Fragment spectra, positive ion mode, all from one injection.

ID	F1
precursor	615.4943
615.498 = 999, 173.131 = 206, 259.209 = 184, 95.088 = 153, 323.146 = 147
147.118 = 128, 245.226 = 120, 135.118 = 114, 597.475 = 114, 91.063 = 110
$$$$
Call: Tentative composition C39H67O5+. Retention time: 15.6 min.

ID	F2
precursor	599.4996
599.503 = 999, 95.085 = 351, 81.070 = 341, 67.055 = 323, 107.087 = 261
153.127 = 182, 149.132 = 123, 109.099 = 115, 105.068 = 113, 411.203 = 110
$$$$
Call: Tentative composition C39H67O4+. Retention time: 16.2 min.

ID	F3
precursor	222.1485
91.054 = 999 (C7H7+), 92.056 = 131, 59.049 = 122 (C3H7O+), 96.993 = 104, 123.079 = 104
105.069 = 98 (C8H9+), 129.105 = 91, 164.108 = 89 (C10H14NO+), 208.029 = 87, 149.095 = 85
$$$$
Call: Tentative composition C13H20NO2+. Retention time: 13.8 min.

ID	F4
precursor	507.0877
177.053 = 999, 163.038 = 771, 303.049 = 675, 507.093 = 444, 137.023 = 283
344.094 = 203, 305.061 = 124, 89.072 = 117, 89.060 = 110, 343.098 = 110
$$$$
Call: Small ions: 89.060 C4H9O2+. Formula: undetermined. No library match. Retention time: 2.7 min.

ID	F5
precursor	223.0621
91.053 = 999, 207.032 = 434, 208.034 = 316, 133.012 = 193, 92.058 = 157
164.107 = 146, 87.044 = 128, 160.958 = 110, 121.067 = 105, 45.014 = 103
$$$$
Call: Small ions: 87.044 C4H7O2+. Formula: undetermined. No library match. Retention time: 13.4 min.

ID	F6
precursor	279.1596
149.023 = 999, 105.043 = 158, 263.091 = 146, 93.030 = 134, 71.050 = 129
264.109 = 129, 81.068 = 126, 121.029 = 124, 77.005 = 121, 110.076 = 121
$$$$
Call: Small ions: 71.050 C4H7O+. Formula: undetermined. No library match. Retention time: 16.4 min.

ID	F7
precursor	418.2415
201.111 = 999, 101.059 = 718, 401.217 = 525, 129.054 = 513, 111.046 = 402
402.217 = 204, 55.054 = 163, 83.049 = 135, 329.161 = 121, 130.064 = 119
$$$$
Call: Tentative composition C20H36NO8+. The call may need more than this one scan. Retention time: 3.5 min.

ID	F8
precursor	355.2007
91.053 = 999 (C7H7+), 86.096 = 462 (C5H12N+), 355.204 = 202 (precursor), 263.137 = 192, 161.070 = 182
264.141 = 106, 209.122 = 88, 178.083 = 80, 112.075 = 73 (C6H10NO+), 217.025 = 73
$$$$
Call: Tentative composition C21H27N2O3+. A better scan would help confirm this. Retention time: 6.2 min.

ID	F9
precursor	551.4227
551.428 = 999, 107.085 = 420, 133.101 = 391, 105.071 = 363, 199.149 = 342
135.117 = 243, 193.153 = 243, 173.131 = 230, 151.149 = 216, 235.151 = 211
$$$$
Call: Tentative composition C40H55O+. Retention time: 14.3 min.

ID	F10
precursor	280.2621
55.054 = 999 (C4H7+), 95.085 = 885 (C7H11+), 69.070 = 666 (C5H9+), 67.055 = 652 (C5H7+), 109.101 = 613 (C8H13+)
81.070 = 537 (C6H9+), 83.086 = 500 (C6H11+), 97.102 = 500 (C7H13+), 57.070 = 393 (C4H9+), 123.117 = 293 (C9H15+)
$$$$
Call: Tentatively the lipid FA 18:2 amide (C18H33NO, [M+H]+). Retention time: 10.7 min.

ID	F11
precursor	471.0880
471.089 = 999 (precursor), 325.033 = 704 (C15H10NaO7+), 397.904 = 194, 85.026 = 184 (C2H6NaO2+), 114.089 = 117
105.070 = 113 (C8H9+), 85.039 = 101, 309.032 = 89, 469.203 = 89, 293.049 = 87
$$$$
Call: [M+Na]+ of C21H20O11; a weak lead is quercitrin, CC1OC(Oc2c(-c3ccc(O)c(O)c3)oc3cc(O)cc(O)c3c2=O)C(O)C(O)C1O or something close to it. Retention time: 2.5 min.
Possible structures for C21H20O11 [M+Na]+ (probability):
- quercitrin, CC1OC(Oc2c(-c3ccc(O)c(O)c3)oc3cc(O)cc(O)c3c2=O)C(O)C(O)C1O, p=0.26
- quercetin 3-O-rhamnofuranoside, CC(O)C1OC(Oc2c(-c3ccc(O)c(O)c3)oc3cc(O)cc(O)c3c2=O)C(O)C1O, p=0.05
- CC1OC(Oc2c(-c3cccc(O)c3O)oc3cc(O)cc(O)c3c2=O)C(O)C(O)C1O, p=0.05
- something else, p=0.64

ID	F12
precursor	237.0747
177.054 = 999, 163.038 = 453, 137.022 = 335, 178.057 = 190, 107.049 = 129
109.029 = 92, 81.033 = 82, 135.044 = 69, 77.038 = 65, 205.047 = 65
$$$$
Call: Tentative composition C12H13O5+. A better scan would help confirm this. Retention time: 2.8 min.

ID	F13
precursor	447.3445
167.070 = 999 (C9H11O3+), 447.345 = 516 (precursor), 151.076 = 411 (C9H11O2+), 69.070 = 280 (C5H9+), 207.103 = 149
429.341 = 140, 55.054 = 111 (C4H7+), 193.085 = 110, 165.056 = 107, 97.101 = 96 (C7H13+)
$$$$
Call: Tentative composition C28H47O4+. A better scan would help confirm this. Retention time: 11.6 min.

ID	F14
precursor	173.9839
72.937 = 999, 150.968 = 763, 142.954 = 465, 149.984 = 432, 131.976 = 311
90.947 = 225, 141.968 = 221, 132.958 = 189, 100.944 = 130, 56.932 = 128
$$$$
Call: Likely inorganic or metal-containing ion. Retention time: 1.7 min.

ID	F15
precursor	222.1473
91.054 = 999 (C7H7+), 149.023 = 212, 163.113 = 197, 58.065 = 121 (C3H8N+), 79.053 = 121
187.086 = 116, 101.033 = 98, 105.031 = 98, 129.103 = 98, 57.069 = 96
$$$$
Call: Tentative composition C13H20NO2+. Retention time: 15.8 min.

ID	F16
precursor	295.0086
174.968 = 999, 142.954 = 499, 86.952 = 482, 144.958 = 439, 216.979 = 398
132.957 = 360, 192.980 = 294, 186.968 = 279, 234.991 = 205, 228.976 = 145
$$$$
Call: Likely inorganic or metal-containing ion. Retention time: 1.7 min.

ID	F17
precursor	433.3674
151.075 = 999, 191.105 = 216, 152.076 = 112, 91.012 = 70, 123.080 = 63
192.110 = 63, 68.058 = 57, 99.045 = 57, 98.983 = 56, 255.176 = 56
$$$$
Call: Small ions: 123.080 C8H11O+. Formula: undetermined. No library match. Retention time: 13.1 min.

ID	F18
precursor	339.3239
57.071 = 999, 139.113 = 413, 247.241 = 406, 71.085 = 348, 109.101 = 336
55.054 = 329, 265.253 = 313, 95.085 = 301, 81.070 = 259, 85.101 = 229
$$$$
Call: Small ions: 139.113 C9H15O+, 109.101 C8H13+, 85.101 C6H13+, 81.070 C6H9+, 71.085 C5H11+, 55.054 C4H7+. Formula: undetermined. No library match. Retention time: 16.5 min.

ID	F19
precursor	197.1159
179.106 = 999 (C11H15O2+), 91.054 = 545 (C7H7+), 135.116 = 438 (C10H15+), 161.097 = 430, 107.086 = 408 (C8H11+)
133.099 = 379, 93.070 = 330 (C7H9+), 117.071 = 212, 55.054 = 191 (C4H7+), 152.144 = 166
$$$$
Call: Tentatively Loliolide, CC1(C)CC(O)CC2(C)OC(=O)C=C12 (C11H16O3, [M+H]+). Retention time: 2.8 min.
Possible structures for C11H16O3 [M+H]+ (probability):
- Loliolide, CC1(C)CC(O)CC2(C)OC(=O)C=C12, p=0.58
- something else, p=0.42

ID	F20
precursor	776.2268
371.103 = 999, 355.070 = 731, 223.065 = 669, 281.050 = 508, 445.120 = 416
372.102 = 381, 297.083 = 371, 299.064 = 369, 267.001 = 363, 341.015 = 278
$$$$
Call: Formula: undetermined. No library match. Retention time: 14.7 min.

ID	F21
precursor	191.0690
115.054 = 999 (C9H7+), 191.070 = 739 (precursor), 176.047 = 631 (C10H8O3+•), 91.053 = 519, 102.045 = 501
145.065 = 411 (C10H9O+), 147.044 = 354 (C9H7O2+), 116.059 = 266, 121.065 = 235 (C8H9O+), 129.043 = 235
$$$$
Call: Ion C11H11O3+, likely [M+H]+ of C11H10O3; structure open. A better scan would help confirm this. Retention time: 2.5 min.

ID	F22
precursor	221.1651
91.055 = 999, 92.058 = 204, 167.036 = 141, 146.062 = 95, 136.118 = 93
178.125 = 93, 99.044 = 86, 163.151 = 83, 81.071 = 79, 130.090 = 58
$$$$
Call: Small ions: 91.055 C7H7+, 81.071 C6H9+. Often a marker: 91.055 (benzyl or tropylium); isomers are possible. Formula: undetermined. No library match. Retention time: 16.5 min.

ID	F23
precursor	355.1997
86.096 = 999 (C5H12N+), 91.054 = 759 (C7H7+), 263.138 = 360, 84.081 = 204 (C5H10N+), 91.086 = 156 (C3H11N2O+)
69.068 = 126, 45.034 = 108 (C2H5O+), 263.873 = 105, 355.197 = 103, 90.976 = 96
$$$$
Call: Tentative composition C21H27N2O3+. A better scan would help confirm this. Retention time: 11.1 min.

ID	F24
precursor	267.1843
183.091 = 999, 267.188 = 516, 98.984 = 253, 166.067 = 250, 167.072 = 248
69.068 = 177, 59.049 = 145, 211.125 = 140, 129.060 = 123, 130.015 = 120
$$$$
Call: Small ions: 59.049 C3H7O+. Formula candidates: C18H23N2+ (17% of fragment height). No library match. Retention time: 4.7 min.

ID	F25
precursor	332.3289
91.054 = 999 (C7H7+), 332.332 = 821 (precursor), 58.066 = 200 (C3H8N+), 119.088 = 139, 116.998 = 83
90.975 = 76, 94.074 = 70, 246.036 = 70, 213.072 = 63, 92.059 = 55
$$$$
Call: [M]+ of C23H42N; probably Benzyl-dimethyl-tetradecylammonium, CCCCCCCCCCCCCC[N+](C)(C)Cc1ccccc1 or a near isomer. Class: Benzene and substituted derivatives. A better scan would help confirm this. Retention time: 5.7 min.
Possible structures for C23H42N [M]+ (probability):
- Benzyl-dimethyl-tetradecylammonium, CCCCCCCCCCCCCC[N+](C)(C)Cc1ccccc1, p=0.87
- something else, p=0.13

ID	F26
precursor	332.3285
119.086 = 999 (C9H11+), 91.055 = 350 (C7H7+), 332.332 = 304 (precursor), 105.043 = 150, 117.069 = 129 (C9H9+)
212.233 = 111, 98.978 = 107, 103.061 = 102, 104.062 = 100 (C8H8+•), 198.166 = 98
$$$$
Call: Ion formula C23H42N+; adduct and structure open. A better scan would help confirm this. Retention time: 5.2 min.

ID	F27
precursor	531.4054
105.000 = 999 (C3H5O2S+), 531.407 = 271 (precursor), 85.102 = 251 (C6H13+), 73.028 = 226 (C3H5O2+), 123.011 = 151 (C3H7O3S+)
111.116 = 141 (C8H15+), 57.068 = 132, 71.085 = 112 (C5H11+), 71.101 = 99, 127.152 = 73
$$$$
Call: [M+H]+ of C30H58O5S; probably CCCCCCCCCCCCOC(=O)CCSCCC(=O)OCCCCCCC(O)CCCCC or a near isomer. Class: Carboxylic acids and derivatives. Retention time: 15.6 min.
Possible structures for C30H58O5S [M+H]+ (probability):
- Didodecyl 3,3'-sulphinylbispropionate, CCCCCCCCCCCCOC(=O)CC[S+]([O-])CCC(=O)OCCCCCCCCCCCC, p=0.21
- CCCCCCCCCCCCOC(=O)CCSCCC(=O)OCCCCCCC(O)CCCCC, p=0.08
- something else, p=0.71

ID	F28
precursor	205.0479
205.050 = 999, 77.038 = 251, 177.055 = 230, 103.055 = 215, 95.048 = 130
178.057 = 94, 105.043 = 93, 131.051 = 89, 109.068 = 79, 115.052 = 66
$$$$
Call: Ion formula C11H9O4+; adduct and structure open. Retention time: 2.5 min.

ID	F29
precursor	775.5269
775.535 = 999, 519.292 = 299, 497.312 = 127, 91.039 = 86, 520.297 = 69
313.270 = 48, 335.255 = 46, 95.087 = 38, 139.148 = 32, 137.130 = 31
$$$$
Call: Small ions: 139.148 C10H19+, 91.039 C3H7O3+. Formula: undetermined. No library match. Retention time: 16.0 min.

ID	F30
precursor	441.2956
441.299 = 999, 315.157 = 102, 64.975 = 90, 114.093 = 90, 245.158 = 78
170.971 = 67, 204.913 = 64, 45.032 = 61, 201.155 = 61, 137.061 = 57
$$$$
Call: Tentative composition C26H42NaO4+. Retention time: 15.0 min.

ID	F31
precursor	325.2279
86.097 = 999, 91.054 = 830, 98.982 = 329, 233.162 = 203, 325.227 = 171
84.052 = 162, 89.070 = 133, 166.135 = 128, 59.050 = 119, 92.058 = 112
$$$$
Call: Small ions: 91.054 C7H7+, 89.070 C3H9N2O+, 59.050 C3H7O+. Often a marker: 91.054 (benzyl or tropylium); isomers are possible. Formula: undetermined. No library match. Retention time: 15.8 min.

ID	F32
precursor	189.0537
161.060 = 999 (C10H9O2+), 121.028 = 781 (C7H5O2+), 189.053 = 474 (precursor), 115.053 = 452, 71.061 = 339
133.064 = 301 (C9H9O+), 89.038 = 234 (C7H5+), 65.039 = 221 (C5H5+), 96.995 = 208, 162.062 = 108
$$$$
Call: Ion C11H9O3+, likely [M+H]+ of C11H8O3; structure open. A better scan would help confirm this. Retention time: 2.8 min.
Possible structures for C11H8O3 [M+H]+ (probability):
- Plumbagin, CC1=CC(=O)c2c(O)cccc2C1=O, p=0.19
- something else, p=0.81

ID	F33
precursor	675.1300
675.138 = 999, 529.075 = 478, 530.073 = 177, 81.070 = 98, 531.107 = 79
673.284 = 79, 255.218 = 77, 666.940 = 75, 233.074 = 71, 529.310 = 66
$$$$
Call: Precursor loses C6H10O4 to 529.075. Small ions: 81.070 C6H9+. Formula: undetermined. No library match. Retention time: 2.7 min.

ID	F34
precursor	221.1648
91.054 = 999 (C7H7+), 109.078 = 126, 97.102 = 110 (C7H13+), 78.031 = 106, 166.099 = 82
121.044 = 78, 96.993 = 76, 86.061 = 72 (C4H8NO+), 92.053 = 68, 204.134 = 68
$$$$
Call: Ion C13H21N2O+, likely [M+H]+ of C13H20N2O; structure open. A better scan would help confirm this. Retention time: 15.9 min.
Possible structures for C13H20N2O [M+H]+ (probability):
- CC(=O)NCCCCNCc1ccccc1 (in silico), p=0.14
- something else, p=0.86

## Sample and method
Instrument: Bruker Daltonics maXis series
This injection: run type: pooled QC; method: diluted 1:10 injection, positive mode
Data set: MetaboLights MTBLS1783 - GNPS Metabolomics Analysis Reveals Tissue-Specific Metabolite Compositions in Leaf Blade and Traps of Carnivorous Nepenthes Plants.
